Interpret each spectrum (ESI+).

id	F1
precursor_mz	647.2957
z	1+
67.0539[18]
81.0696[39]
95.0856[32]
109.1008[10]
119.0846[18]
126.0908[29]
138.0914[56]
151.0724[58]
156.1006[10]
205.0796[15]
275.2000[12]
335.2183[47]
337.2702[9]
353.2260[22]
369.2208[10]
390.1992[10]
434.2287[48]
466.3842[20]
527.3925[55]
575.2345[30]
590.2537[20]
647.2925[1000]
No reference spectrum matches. No confident formula. Fragments with one fitting formula: 138.0914 C8H12NO+, 126.0908 C7H12NO+, 109.1008 C8H13+, 95.0856 C7H11+, 81.0696 C6H9+, 67.0539 C5H7+. RT 7.4 min.

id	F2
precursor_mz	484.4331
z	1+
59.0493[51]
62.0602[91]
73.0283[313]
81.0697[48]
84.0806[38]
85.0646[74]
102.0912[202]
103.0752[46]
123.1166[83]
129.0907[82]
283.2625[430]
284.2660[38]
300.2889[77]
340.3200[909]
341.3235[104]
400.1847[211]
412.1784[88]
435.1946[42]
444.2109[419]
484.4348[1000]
Ion formula probably C29H58NO4+. RT 7.4 min.
Annotated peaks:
  59.0493 C3H7O+
  62.0602 C2H8NO+
  73.0283 C3H5O2+
  81.0697 C6H9+
  84.0806 C5H10N+
  85.0646 C5H9O+
  102.0912 C5H12NO+
  103.0752 C5H11O2+
  123.1166 C9H15+
  129.0907 C7H13O2+
  283.2625 C18H35O2+
  300.2889 C18H38NO2+
  340.3200 C21H42NO2+
  484.4348 precursor

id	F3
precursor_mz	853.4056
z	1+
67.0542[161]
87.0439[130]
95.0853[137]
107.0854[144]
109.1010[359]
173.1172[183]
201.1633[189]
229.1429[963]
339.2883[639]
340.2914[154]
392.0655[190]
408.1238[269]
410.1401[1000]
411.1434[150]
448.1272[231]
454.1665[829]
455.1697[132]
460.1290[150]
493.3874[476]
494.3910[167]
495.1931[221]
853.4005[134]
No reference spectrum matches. No confident formula. Fragments with one fitting formula: 173.1172 C9H17O3+, 109.1010 C8H13+, 107.0854 C8H11+, 95.0853 C7H11+, 87.0439 C4H7O2+, 67.0542 C5H7+. RT 7.5 min.

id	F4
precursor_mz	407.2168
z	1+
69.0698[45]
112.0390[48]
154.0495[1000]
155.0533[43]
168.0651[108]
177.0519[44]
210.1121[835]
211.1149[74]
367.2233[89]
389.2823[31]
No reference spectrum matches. Candidate ion formulas, none certain: C21H31N2O6+ 0.37. Fragments with one fitting formula: 168.0651 C8H10NO3+, 154.0495 C7H8NO3+. RT 7.5 min.

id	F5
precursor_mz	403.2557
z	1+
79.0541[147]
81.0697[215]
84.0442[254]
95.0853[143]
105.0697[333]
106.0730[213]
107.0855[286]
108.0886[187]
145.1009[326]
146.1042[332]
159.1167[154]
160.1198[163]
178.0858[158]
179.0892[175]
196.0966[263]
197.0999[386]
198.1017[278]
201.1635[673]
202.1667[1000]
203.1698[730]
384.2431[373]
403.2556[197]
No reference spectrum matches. No confident formula. Fragments with one fitting formula: 159.1167 C12H15+, 145.1009 C11H13+, 107.0855 C8H11+, 105.0697 C8H9+, 95.0853 C7H11+, 84.0442 C4H6NO+, 81.0697 C6H9+, 79.0541 C6H7+. RT 7.5 min.

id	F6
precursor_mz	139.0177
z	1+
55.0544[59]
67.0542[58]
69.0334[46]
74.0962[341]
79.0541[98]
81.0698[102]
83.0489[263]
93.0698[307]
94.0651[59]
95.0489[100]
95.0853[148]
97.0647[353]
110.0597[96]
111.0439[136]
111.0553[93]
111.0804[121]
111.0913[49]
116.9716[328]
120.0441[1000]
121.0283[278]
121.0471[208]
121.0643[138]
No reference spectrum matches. No confident formula. Fragments with one fitting formula: 55.0544 C4H7+. RT 7.5 min.

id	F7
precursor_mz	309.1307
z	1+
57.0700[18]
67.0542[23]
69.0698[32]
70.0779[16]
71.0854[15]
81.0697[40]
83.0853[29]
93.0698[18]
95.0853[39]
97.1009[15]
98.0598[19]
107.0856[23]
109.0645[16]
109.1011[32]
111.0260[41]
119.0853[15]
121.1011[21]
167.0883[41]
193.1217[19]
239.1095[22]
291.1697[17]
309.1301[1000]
Ion formula probably C14H22NaO6+. A better scan would help confirm this. RT 7.5 min.
Annotated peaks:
  57.0700 C4H9+
  67.0542 C5H7+
  69.0698 C5H9+
  71.0854 C5H11+
  81.0697 C6H9+
  83.0853 C6H11+
  93.0698 C7H9+
  95.0853 C7H11+
  97.1009 C7H13+
  107.0856 C8H11+
  109.0645 C7H9O+
  109.1011 C8H13+
  119.0853 C9H11+
  121.1011 C9H13+
  193.1217 C12H17O2+
  309.1301 precursor

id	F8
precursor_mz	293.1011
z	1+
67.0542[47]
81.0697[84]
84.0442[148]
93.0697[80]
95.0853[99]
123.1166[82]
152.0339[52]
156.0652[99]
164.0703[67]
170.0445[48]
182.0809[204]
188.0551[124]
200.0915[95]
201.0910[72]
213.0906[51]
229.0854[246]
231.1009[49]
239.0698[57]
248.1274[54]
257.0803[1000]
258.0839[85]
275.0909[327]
Likely Altenuene, COc1cc(O)c2c(c1)C1=CC(O)C(O)CC1(C)OC2=O or a close isomer (C15H16O6, [M+H]+). RT 7.3 min.
Annotated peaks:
  67.0542 C5H7+
  81.0697 C6H9+
  93.0697 C7H9+
  95.0853 C7H11+
  201.0910 C13H13O2+ (C2H4O4 lost)
  213.0906 C14H13O2+ (CH4O4 lost)
  229.0854 C14H13O3+ (CH2O2 + H2O lost)
  231.1009 C14H15O3+ (CH2O3 lost)
  239.0698 C15H11O3+ (3 H2O lost)
  257.0803 C15H13O4+ (2 H2O lost)
  275.0909 C15H15O5+ (H2O lost)
Chance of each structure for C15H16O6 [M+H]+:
  Altenuene, COc1cc(O)c2c(c1)C1=CC(O)C(O)CC1(C)OC2=O, p=49%
  none of these, p=51%

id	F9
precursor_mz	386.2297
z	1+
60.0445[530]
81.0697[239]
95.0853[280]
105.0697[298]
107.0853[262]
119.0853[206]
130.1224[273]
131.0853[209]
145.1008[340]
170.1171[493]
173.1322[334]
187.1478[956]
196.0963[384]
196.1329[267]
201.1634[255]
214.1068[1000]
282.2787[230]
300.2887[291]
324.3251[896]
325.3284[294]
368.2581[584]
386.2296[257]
C23H32NO4+; most likely C23H31NO4 as [M+H]+. No structure assigned. RT 7.4 min.
Annotated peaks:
  60.0445 C2H6NO+
  81.0697 C6H9+
  95.0853 C7H11+
  105.0697 C8H9+
  107.0853 C8H11+
  119.0853 C9H11+
  130.1224 C7H16NO+
  131.0853 C10H11+
  145.1008 C11H13+
  170.1171 C9H16NO2+
  173.1322 C13H17+
  187.1478 C14H19+
  196.0963 C10H14NO3+
  196.1329 C11H18NO2+
  201.1634 C15H21+
  214.1068 C10H16NO4+
  386.2296 precursor

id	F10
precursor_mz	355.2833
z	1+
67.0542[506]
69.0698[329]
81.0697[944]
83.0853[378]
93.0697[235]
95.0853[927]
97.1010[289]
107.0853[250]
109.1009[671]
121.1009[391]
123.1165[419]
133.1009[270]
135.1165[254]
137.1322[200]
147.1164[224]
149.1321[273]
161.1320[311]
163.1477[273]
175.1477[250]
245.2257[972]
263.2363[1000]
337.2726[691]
C21H39O4+; most likely C21H38O4 as [M+H]+. No structure assigned. RT 7.5 min.
Annotated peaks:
  67.0542 C5H7+
  69.0698 C5H9+
  81.0697 C6H9+
  83.0853 C6H11+
  93.0697 C7H9+
  95.0853 C7H11+
  97.1010 C7H13+
  107.0853 C8H11+
  109.1009 C8H13+
  121.1009 C9H13+
  123.1165 C9H15+
  133.1009 C10H13+
  135.1165 C10H15+
  137.1322 C10H17+
  147.1164 C11H15+
  149.1321 C11H17+
  161.1320 C12H17+
  163.1477 C12H19+
  175.1477 C13H19+
  245.2257 C18H29+
  263.2363 C18H31O+ (C3H8O3 lost)
  337.2726 C21H37O3+ (H2O lost)

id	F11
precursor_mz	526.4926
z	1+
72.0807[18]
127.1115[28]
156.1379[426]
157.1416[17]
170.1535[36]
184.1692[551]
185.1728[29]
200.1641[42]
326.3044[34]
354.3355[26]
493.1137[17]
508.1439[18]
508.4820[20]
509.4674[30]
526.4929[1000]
Ion formula probably C31H64N3O3+. A better scan would help confirm this. RT 7.5 min.
Annotated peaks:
  127.1115 C8H15O+
  156.1379 C9H18NO+
  170.1535 C10H20NO+
  184.1692 C11H22NO+
  200.1641 C11H22NO2+
  326.3044 C20H40NO2+
  354.3355 C22H44NO2+
  509.4674 C31H61N2O3+ (NH3 lost)
  526.4929 precursor

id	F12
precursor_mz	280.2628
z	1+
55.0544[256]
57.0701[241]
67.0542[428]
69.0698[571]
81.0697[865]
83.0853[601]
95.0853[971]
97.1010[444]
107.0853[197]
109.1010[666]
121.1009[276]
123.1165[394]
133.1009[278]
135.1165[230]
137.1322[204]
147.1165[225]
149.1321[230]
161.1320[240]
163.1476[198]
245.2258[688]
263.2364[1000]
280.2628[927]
A weak lead: FA 18:2 amide, C18H33NO, [M+H]+. RT 7.5 min.
Annotated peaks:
  55.0544 C4H7+
  57.0701 C4H9+
  67.0542 C5H7+
  69.0698 C5H9+
  81.0697 C6H9+
  83.0853 C6H11+
  95.0853 C7H11+
  97.1010 C7H13+
  107.0853 C8H11+
  109.1010 C8H13+
  121.1009 C9H13+
  123.1165 C9H15+
  133.1009 C10H13+
  135.1165 C10H15+
  137.1322 C10H17+
  147.1165 C11H15+
  149.1321 C11H17+
  163.1476 C12H19+
  245.2258 C18H29+ (H2O + NH3 lost)
  263.2364 C18H31O+ (NH3 lost)
  280.2628 precursor

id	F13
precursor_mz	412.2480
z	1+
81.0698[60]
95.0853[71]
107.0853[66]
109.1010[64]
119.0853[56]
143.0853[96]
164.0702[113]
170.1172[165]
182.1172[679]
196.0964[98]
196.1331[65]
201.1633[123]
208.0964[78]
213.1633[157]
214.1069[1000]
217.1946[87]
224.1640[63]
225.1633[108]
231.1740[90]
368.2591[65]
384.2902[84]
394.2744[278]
Ion formula probably C25H34NO4+. RT 7.4 min.
Annotated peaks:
  81.0698 C6H9+
  95.0853 C7H11+
  107.0853 C8H11+
  109.1010 C8H13+
  119.0853 C9H11+
  143.0853 C11H11+
  164.0702 C9H10NO2+
  170.1172 C9H16NO2+
  182.1172 C10H16NO2+
  196.0964 C10H14NO3+
  196.1331 C11H18NO2+
  201.1633 C15H21+
  208.0964 C11H14NO3+
  213.1633 C16H21+
  214.1069 C10H16NO4+
  217.1946 C16H25+
  224.1640 C13H22NO2+
  225.1633 C17H21+
  231.1740 C16H23O+

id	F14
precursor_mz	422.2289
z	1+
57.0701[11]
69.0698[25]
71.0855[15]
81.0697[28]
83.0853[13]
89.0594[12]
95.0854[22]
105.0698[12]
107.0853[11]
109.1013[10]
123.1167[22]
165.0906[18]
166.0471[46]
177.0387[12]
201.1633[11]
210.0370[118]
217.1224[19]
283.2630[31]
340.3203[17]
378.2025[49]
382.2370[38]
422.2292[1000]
Ion formula probably C24H33NNaO4+. RT 7.5 min.
Annotated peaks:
  57.0701 C4H9+
  69.0698 C5H9+
  71.0855 C5H11+
  81.0697 C6H9+
  83.0853 C6H11+
  95.0854 C7H11+
  105.0698 C8H9+
  107.0853 C8H11+
  109.1013 C8H13+
  123.1167 C9H15+
  165.0906 C10H13O2+
  166.0471 C6H9NNaO3+
  177.0387 C7H8NNaO3+•
  201.1633 C15H21+
  217.1224 C14H17O2+
  378.2025 C22H29NNaO3+ (C2H4O lost)
  382.2370 C24H32NO3+ (HNaO lost)
  422.2292 precursor

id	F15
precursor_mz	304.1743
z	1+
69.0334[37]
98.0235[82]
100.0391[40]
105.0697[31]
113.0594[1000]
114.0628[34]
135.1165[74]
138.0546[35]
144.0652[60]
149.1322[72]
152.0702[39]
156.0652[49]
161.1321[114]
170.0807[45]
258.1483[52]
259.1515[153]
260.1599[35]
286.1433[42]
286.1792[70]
Tentatively C=C(C)C(=O)OCCOCCOCCOC(=O)C(=C)C (C14H22O6, [M+NH4]+). RT 7.4 min.
Annotated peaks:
  113.0594 C6H9O2+
  135.1165 C10H15+
  149.1322 C11H17+
  156.0652 C7H10NO3+
  161.1321 C12H17+
  170.0807 C8H12NO3+
Chance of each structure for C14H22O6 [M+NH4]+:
  C=C(C)C(=O)OCCOCCOCCOC(=O)C(=C)C, p=60%
  none of these, p=40%

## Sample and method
Species: Alternaria
Instrument: Q Exactive
Study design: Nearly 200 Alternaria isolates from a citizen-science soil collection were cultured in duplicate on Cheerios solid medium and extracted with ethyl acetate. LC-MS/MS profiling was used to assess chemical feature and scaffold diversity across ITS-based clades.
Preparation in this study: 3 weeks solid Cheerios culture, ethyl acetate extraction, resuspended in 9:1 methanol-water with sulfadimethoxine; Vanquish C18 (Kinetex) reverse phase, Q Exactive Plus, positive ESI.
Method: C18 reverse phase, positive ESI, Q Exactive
Extract: ethyl acetate
Time: 3 weeks
Material: fungal culture extract
Title: Chemical and Genetic Fungal Diversity
Repository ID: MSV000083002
